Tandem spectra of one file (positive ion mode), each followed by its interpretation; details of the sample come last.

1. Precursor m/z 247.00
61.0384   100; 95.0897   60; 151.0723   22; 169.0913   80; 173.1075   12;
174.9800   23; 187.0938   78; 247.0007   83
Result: Likely inorganic or metal-containing ion. This scan alone may not settle the call. (p = 0.78). Eluted at 342 s.

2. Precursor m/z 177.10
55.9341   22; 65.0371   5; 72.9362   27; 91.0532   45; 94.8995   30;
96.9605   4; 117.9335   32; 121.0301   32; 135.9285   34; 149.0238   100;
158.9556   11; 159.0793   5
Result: Likely inorganic or metal-containing ion. This scan alone may not settle the call. (p = 0.78). Eluted at 341 s.

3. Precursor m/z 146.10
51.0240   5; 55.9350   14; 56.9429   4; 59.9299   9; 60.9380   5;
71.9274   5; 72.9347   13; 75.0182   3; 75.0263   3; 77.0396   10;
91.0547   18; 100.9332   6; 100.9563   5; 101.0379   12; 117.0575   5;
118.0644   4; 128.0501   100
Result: Likely inorganic or metal-containing ion. This scan alone may not settle the call. (p = 0.78). Eluted at 340 s.

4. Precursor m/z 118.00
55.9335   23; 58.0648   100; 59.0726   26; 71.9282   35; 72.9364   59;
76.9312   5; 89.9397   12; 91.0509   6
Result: Likely inorganic or metal-containing ion. (p = 0.80). Eluted at 341 s.

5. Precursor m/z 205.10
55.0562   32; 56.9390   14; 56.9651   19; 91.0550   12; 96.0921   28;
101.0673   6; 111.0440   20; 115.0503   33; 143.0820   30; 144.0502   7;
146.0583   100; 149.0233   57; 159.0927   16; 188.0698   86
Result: Likely inorganic or metal-containing ion. This scan alone may not settle the call. (p = 0.78). Eluted at 341 s.

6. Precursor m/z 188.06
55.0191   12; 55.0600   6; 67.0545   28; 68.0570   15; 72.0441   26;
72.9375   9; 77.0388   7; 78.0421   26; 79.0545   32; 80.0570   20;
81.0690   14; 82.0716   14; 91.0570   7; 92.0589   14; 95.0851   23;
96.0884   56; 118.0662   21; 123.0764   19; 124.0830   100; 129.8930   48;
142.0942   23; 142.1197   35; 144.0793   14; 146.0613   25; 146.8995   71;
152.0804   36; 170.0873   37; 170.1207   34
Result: Likely inorganic or metal-containing ion. This scan alone may not settle the call. (p = 0.78). Eluted at 342 s.

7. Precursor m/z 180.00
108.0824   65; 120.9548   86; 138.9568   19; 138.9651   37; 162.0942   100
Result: Likely inorganic or metal-containing ion. This scan alone may not settle the call. (p = 0.78). Eluted at 341 s.

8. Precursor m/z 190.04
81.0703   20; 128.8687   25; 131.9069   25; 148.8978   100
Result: Likely inorganic or metal-containing ion. This scan alone may not settle the call. (p = 0.78). Eluted at 342 s.

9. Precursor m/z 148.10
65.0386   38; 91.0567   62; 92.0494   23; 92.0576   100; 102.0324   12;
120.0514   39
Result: Likely inorganic or metal-containing ion. This scan alone may not settle the call. (p = 0.78). Eluted at 343 s.

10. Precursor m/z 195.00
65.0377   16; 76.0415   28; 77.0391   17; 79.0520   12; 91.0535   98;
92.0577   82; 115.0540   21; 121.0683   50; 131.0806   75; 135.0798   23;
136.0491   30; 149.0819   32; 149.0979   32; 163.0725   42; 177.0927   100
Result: No confident match or formula. Eluted at 341 s.

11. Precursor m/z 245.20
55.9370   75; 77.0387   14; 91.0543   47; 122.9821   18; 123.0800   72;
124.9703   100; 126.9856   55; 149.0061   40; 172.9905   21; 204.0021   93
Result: Likely inorganic or metal-containing ion. This scan alone may not settle the call. (p = 0.78). Eluted at 342 s.

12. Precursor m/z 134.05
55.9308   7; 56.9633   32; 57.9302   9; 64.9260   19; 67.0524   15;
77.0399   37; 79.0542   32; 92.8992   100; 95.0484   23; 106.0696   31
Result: Likely inorganic or metal-containing ion. This scan alone may not settle the call. (p = 0.78). Eluted at 343 s.

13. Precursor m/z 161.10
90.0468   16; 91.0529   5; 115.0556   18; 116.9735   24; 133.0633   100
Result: Likely inorganic or metal-containing ion. This scan alone may not settle the call. (p = 0.78). Eluted at 341 s.

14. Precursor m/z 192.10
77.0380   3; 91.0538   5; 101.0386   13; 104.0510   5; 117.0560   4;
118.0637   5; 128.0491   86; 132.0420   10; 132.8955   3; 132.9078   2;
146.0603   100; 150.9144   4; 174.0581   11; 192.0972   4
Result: Low-mass fragments fit 101.0386 C8H5+. Eluted at 340 s.

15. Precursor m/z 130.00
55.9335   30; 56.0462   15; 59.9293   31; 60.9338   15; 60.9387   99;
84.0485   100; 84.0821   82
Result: Likely inorganic or metal-containing ion. This scan alone may not settle the call. (p = 0.78). Eluted at 341 s.

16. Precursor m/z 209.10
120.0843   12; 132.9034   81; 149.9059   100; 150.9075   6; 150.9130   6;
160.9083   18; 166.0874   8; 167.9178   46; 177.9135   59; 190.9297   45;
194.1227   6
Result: Likely inorganic or metal-containing ion. (p = 0.80). Eluted at 341 s.

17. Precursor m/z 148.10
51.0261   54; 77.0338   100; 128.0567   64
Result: Likely inorganic or metal-containing ion. This scan alone may not settle the call. (p = 0.78). Eluted at 340 s.

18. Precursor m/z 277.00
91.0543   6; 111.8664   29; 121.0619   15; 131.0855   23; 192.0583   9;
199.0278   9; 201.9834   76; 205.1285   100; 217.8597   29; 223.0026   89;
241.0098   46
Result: Likely inorganic or metal-containing ion. This scan alone may not settle the call. (p = 0.78). Eluted at 341 s.

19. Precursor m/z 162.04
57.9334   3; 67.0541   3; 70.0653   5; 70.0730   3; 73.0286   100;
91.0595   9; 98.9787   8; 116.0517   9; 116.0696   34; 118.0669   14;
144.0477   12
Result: Low-mass fragments fit 73.0286 C3H5O2+. Eluted at 342 s.

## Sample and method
Species: Mus musculus
Instrument: ABI Sciex 5600 TripleTOF
Preparation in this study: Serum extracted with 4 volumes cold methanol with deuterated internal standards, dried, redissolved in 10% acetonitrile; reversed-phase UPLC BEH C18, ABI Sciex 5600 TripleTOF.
Sample: material: serum; treatment: none (chow diet); genotype: Ahr knockout (Ahr-/-); chromatography: Reversed phase; ACQUITY UPLC BEH C18 (100 x 2.1mm,1.7um)
Project: Six tryptophan metabolites in mouse serum
Repository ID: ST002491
